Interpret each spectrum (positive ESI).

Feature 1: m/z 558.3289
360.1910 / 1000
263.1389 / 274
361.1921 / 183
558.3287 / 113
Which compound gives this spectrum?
[M+H]+ of C29H43N5O6; probably CC(C)C(N)C(=O)NC(C(=O)N1CCCC1C(=O)N1CCCC1C(=O)NC(Cc1ccccc1)C(=O)O)C(C)C or a near isomer. Likely class: Polypeptides. (p = 0.77). Eluted at 3.0 min.
Structure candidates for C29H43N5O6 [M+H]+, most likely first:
  CC(C)C(N)C(=O)NC(C(=O)N1CCCC1C(=O)N1CCCC1C(=O)NC(Cc1ccccc1)C(=O)O)C(C)C (77%)
  something else (23%)
Peaks:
  263.1389 C14H19N2O3+
  360.1910 C19H26N3O4+
  558.3287 precursor

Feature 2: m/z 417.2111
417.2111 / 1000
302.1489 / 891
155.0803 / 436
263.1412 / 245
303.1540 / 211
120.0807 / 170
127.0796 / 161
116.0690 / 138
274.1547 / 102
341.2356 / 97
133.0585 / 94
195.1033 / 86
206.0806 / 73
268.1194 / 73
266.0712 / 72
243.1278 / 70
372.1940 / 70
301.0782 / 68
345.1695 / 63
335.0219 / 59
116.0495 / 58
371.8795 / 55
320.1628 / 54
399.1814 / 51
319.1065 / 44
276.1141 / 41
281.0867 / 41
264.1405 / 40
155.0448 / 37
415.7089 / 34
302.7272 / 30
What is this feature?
Ion C21H29N4O5+, likely [M+H]+ of C21H28N4O5; structure open. Likely class: Polypeptides. A better scan would help confirm this. (p = 0.93). Eluted at 2.7 min.
Structure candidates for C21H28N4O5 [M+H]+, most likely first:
  NCC(=O)N1CCCC1C(=O)NC(Cc1ccccc1)C(=O)N1CCCC1C(=O)O (in silico) (14%)
  something else (86%)
Peaks:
  116.0495 C8H6N+
  120.0807 C8H10N+
  133.0585 C4H9N2O3+
  155.0448 C6H7N2O3+
  155.0803 C7H11N2O2+
  206.0806 C11H12NO3+
  263.1412 C19H19O+
  274.1547 C15H20N3O2+
  281.0867 C11H13N4O5+
  301.0782 C15H13N2O5+
  302.1489 C16H20N3O3+
  372.1940 C20H26N3O4+ (loss of CH3NO)
  417.2111 precursor

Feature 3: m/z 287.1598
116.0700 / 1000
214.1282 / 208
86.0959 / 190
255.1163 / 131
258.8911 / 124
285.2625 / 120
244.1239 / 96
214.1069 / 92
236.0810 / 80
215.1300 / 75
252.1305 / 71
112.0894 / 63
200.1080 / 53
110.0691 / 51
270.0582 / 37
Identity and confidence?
Ion C13H23N2O5+, likely [M+H]+ of C13H22N2O5; structure open. Likely class: Carboxylic acids and derivatives. (p = 0.79). Eluted at 2.5 min.
Peaks:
  86.0959 C5H12N+
  116.0700 C5H10NO2+
  214.1069 C10H16NO4+ (loss of C3H7NO)

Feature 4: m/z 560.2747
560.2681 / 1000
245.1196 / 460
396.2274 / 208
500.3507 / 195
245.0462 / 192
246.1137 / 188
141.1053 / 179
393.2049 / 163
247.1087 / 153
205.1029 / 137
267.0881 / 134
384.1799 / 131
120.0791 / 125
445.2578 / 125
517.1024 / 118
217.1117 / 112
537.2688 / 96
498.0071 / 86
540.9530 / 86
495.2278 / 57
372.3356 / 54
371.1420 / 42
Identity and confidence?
Tentatively CC(N)C(=O)N1CCCC1C(=O)NC(Cc1ccccc1)C(=O)N1CCCC1C(=O)NC(CCC(=O)O)C(=O)O or a related isomer (C27H37N5O8, [M+H]+). A better scan would help confirm this. (p = 0.64). Eluted at 2.5 min.
Structure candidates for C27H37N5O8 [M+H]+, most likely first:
  CC(N)C(=O)N1CCCC1C(=O)NC(Cc1ccccc1)C(=O)N1CCCC1C(=O)NC(CCC(=O)O)C(=O)O (64%)
  something else (36%)
Peaks:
  120.0791 C8H10N+
  371.1420 C16H23N2O8+
  384.1799 C22H26NO5+
  396.2274 C23H30N3O3+
  560.2681 precursor

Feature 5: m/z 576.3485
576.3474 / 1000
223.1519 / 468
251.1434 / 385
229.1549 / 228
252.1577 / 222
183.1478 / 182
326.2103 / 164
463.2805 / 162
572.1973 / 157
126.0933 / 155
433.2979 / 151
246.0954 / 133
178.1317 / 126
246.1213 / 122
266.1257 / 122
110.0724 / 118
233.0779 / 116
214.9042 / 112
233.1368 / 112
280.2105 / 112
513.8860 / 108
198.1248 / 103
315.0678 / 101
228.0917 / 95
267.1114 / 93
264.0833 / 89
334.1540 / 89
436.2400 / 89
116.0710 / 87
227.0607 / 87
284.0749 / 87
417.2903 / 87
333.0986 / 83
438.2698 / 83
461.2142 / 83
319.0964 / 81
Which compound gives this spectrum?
Ion C28H46N7O6+, likely [M+H]+ of C28H45N7O6; structure open. Likely class: Polypeptides. A better scan would help confirm this. (p = 0.93). Eluted at 2.8 min.
Structure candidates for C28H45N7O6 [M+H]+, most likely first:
  CC(C)CC(NC(=O)C1CCCN1C(=O)C(CC(C)C)NC(=O)C(N)Cc1cnc[nH]1)C(=O)N1CCCC1C(=O)O (30%)
  CCC(C)C(NC(=O)C1CCCN1C(=O)C(NC(=O)C(N)Cc1cnc[nH]1)C(C)CC)C(=O)N1CCCC1C(=O)O (in silico) (3%)
  CCC(C)C(NC(=O)C(N)Cc1cnc[nH]1)C(=O)N1CCCC1C(=O)NC(CC(C)C)C(=O)N1CCCC1C(=O)O (in silico) (3%)
  something else (64%)
Peaks:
  116.0710 C5H10NO2+
  178.1317 C10H16N3+
  183.1478 C10H19N2O+
  229.1549 C11H21N2O3+
  267.1114 C16H15N2O2+
  417.2903 C21H41N2O6+
  436.2400 C22H34N3O6+
  461.2142 C21H29N6O6+
  576.3474 precursor

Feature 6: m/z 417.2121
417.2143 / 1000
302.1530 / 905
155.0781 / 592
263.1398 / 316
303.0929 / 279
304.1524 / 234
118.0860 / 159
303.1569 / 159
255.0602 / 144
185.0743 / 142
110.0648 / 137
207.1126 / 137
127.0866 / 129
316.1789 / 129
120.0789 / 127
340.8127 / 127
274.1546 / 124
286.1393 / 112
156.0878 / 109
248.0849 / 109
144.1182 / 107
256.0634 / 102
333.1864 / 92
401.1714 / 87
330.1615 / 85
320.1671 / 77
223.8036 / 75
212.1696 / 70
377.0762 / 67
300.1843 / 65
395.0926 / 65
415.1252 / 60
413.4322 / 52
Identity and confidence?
Ion C21H29N4O5+, likely [M+H]+ of C21H28N4O5; structure open. Likely class: Polypeptides. A better scan would help confirm this. (p = 0.93). Eluted at 2.6 min.
Structure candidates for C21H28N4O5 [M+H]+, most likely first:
  NCC(=O)N1CCCC1C(=O)NC(Cc1ccccc1)C(=O)N1CCCC1C(=O)O (in silico) (14%)
  something else (86%)
Peaks:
  118.0860 C5H12NO2+
  120.0789 C8H10N+
  127.0866 C6H11N2O+
  207.1126 C11H15N2O2+
  274.1546 C15H20N3O2+
  286.1393 C12H20N3O5+
  304.1524 C17H22NO4+
  417.2143 precursor

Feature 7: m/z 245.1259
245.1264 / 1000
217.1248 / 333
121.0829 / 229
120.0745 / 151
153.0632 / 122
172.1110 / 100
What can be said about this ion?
The ion is C14H17N2O2+. A better scan would help confirm this. Eluted at 2.7 min.

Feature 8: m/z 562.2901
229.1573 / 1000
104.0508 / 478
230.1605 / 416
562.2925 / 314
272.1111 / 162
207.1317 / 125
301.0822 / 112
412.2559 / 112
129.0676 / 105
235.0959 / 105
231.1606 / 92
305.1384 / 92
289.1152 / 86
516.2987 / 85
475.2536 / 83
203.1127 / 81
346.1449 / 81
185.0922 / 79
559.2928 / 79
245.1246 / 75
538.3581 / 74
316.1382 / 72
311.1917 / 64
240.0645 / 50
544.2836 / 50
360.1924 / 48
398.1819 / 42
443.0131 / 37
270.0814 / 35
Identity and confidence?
Ion C24H44N5O8S+, likely [M+H]+ of C24H43N5O8S; structure open. A better scan would help confirm this. (p = 0.85). Eluted at 2.8 min.
Peaks:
  129.0676 C10H9+
  185.0922 C8H13N2O3+
  203.1127 C7H15N4O3+
  229.1573 C16H21O+
  245.1246 C9H17N4O4+
  516.2987 C23H42N5O8+ (loss of CH2S)
  544.2836 C24H42N5O7S+ (loss of H2O)
  562.2925 precursor

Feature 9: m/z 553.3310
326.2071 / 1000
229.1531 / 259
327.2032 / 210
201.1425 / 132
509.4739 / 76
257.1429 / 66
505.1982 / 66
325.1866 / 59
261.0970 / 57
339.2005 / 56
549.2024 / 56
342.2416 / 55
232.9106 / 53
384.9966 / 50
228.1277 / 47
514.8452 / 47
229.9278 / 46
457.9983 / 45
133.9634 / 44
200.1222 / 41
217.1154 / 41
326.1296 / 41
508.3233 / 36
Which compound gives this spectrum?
Tentatively CCC(C)C(NC(=O)C(N)CC(N)=O)C(=O)N1CCCC1C(=O)N1CCCC1C(=O)NC(CC(C)C)C(=O)O or a related isomer (C26H44N6O7, [M+H]+). Likely class: Polypeptides. (p = 0.52). Eluted at 2.9 min.
Structure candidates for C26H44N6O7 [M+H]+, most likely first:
  CCC(C)C(NC(=O)C(N)CC(N)=O)C(=O)N1CCCC1C(=O)N1CCCC1C(=O)NC(CC(C)C)C(=O)O (17%)
  CC(C)CC(NC(=O)C1CCCN1C(=O)C1CCCN1C(=O)C(NC(=O)C(N)CCC(N)=O)C(C)C)C(=O)O (in silico) (5%)
  CCC(C)C(NC(=O)C1CCCN1C(=O)C1CCCN1C(=O)C(NC(=O)C(N)CC(N)=O)C(C)CC)C(=O)O (in silico) (3%)
  something else (75%)
Peaks:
  228.1277 C5H18N5O5+
  229.1531 C11H21N2O3+
  257.1429 C7H21N4O6+
  325.1866 C15H25N4O4+
  342.2416 C22H32NO2+

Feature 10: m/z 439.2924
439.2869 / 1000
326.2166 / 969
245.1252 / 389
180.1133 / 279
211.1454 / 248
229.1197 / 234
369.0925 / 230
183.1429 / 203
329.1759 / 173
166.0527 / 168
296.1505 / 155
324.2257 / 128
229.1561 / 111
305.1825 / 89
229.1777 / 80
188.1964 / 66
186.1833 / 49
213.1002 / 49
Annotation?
Ion C22H39N4O5+, likely [M+H]+ of C22H38N4O5; structure open. Likely class: Polypeptides. A better scan would help confirm this. (p = 0.85). Eluted at 2.9 min.
Structure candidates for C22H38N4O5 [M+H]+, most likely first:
  CCC(C)C(N)C(=O)N1CCCC1C(=O)NC(CC(C)C)C(=O)N1CCCC1C(=O)O (in silico) (6%)
  CC(C)CC(N)C(=O)N1CCCC1C(=O)NC(CC(C)C)C(=O)N1CCCC1C(=O)O (in silico) (5%)
  CCC(C)C(NC(=O)C1CCCN1C(=O)C(N)CC(C)C)C(=O)N1CCCC1C(=O)O (in silico) (3%)
  something else (86%)
Peaks:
  180.1133 C9H14N3O+
  186.1833 C11H24NO+
  213.1002 C13H13N2O+
  229.1777 C13H25O3+
  245.1252 C9H17N4O4+
  296.1505 C15H22NO5+
  324.2257 C17H30N3O3+
  439.2869 precursor

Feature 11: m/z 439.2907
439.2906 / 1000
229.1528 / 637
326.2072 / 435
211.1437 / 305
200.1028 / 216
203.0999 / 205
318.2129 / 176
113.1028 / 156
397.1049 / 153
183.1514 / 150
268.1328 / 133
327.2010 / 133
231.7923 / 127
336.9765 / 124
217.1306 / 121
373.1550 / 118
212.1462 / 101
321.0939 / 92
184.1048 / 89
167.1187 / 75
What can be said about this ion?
Tentative composition C22H39N4O5+. (p = 0.51). Eluted at 2.8 min.
Peaks:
  167.1187 C9H15N2O+
  200.1028 C8H14N3O3+
  203.0999 C8H15N2O4+
  211.1437 C11H19N2O2+
  229.1528 C11H21N2O3+
  327.2010 C15H27N4O4+
  439.2906 precursor

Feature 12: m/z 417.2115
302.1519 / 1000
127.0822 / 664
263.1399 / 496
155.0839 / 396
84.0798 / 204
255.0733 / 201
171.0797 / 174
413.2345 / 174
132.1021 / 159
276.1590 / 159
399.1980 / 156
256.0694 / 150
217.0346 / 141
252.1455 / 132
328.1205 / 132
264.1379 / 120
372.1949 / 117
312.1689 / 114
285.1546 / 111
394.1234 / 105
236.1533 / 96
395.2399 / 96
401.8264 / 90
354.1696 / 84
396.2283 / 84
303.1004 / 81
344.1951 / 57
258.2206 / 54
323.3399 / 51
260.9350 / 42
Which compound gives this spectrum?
Mass differences fit H2O to 399.1980. Small ions: 84.0798 C5H10N+. Possible markers: 84.0798 (lysine or pipecolate immonium). No confident formula. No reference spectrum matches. Eluted at 2.5 min.

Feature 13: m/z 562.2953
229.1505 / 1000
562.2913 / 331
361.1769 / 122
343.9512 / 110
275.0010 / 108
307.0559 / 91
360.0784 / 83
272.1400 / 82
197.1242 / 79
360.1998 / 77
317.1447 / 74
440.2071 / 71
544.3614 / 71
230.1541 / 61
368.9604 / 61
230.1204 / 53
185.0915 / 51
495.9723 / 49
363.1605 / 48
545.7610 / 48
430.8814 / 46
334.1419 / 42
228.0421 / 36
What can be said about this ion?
Ion C24H44N5O8S+, likely [M+H]+ of C24H43N5O8S; structure open. A better scan would help confirm this. (p = 0.79). Eluted at 2.7 min.
Peaks:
  185.0915 C8H13N2O3+
  197.1242 C5H17N4O4+
  230.1204 C11H20NO2S+
  334.1419 C13H24N3O5S+
  363.1605 C15H27N2O6S+
  562.2913 precursor

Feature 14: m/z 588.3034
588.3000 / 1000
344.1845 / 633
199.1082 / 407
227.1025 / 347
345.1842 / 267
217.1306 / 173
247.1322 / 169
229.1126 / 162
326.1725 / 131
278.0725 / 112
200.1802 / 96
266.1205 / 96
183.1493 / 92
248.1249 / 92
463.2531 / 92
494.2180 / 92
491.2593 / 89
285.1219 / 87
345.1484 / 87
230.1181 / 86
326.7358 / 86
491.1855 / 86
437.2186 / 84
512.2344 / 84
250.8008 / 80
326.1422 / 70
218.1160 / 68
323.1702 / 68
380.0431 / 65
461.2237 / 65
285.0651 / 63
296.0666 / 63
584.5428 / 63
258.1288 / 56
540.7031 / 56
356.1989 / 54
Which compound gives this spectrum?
Ion C29H42N5O8+, likely [M+H]+ of C29H41N5O8; structure open. A better scan would help confirm this. (p = 0.88). Eluted at 3.0 min.
Peaks:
  183.1493 C10H19N2O+
  199.1082 C9H15N2O3+
  218.1160 C13H16NO2+
  227.1025 C10H15N2O4+
  229.1126 C5H17N4O6+
  230.1181 C14H16NO2+
  247.1322 C15H19O3+
  266.1205 C10H20NO7+
  285.1219 C16H17N2O3+
  344.1845 C20H26NO4+
  345.1842 C24H25O2+
  461.2237 C24H33N2O7+
  512.2344 C27H34N3O7+ (loss of C2H8N2O)
  588.3000 precursor

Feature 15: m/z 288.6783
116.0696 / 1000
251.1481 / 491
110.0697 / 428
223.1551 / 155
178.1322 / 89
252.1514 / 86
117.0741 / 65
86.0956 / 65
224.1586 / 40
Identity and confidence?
Small ions: 86.0956 C5H12N+. No confident formula. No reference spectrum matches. Eluted at 2.8 min.

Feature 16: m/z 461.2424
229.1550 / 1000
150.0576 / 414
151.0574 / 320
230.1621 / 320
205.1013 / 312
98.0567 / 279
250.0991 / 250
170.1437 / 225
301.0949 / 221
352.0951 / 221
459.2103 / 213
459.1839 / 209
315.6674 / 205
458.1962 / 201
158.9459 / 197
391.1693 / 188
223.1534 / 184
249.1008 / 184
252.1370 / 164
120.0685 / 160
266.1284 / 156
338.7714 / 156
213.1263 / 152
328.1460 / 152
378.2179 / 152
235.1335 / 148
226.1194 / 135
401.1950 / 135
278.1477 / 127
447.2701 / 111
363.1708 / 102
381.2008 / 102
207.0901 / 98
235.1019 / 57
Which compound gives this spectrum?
Ion C20H37N4O6S+, likely [M+H]+ of C20H36N4O6S; structure open. Likely class: Carboxylic acids and derivatives. A better scan would help confirm this. (p = 0.90). Eluted at 2.7 min.
Structure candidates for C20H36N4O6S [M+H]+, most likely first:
  CCC(C)C(NC(=O)C1CCCN1C(=O)C(CCSC)NC(=O)C(N)C(C)O)C(=O)O (in silico) (10%)
  CSCCC(NC(=O)C(N)C(C)O)C(=O)N1CCCC1C(=O)NC(CC(C)C)C(=O)O (in silico) (5%)
  something else (85%)
Peaks:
  150.0576 C5H12NO2S+
  151.0574 C9H11S+
  213.1263 C15H17O+
  229.1550 C11H21N2O3+
  278.1477 C14H20N3O3+
  301.0949 C11H17N4O4S+

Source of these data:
Species: Staphylococcus aureus
Mass spectrometer: maXis
Study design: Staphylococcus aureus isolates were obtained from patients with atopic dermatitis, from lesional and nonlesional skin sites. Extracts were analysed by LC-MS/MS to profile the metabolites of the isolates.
Clinical group: atopic dermatitis
Material: bacterial isolate extract
Extract: ethyl acetate/methanol 50/50, SPE Oasis HLB
Dataset: Staphylococcus aureus with Solid Phase Extraction
Keywords: metabolomics, LC-MS
Accession: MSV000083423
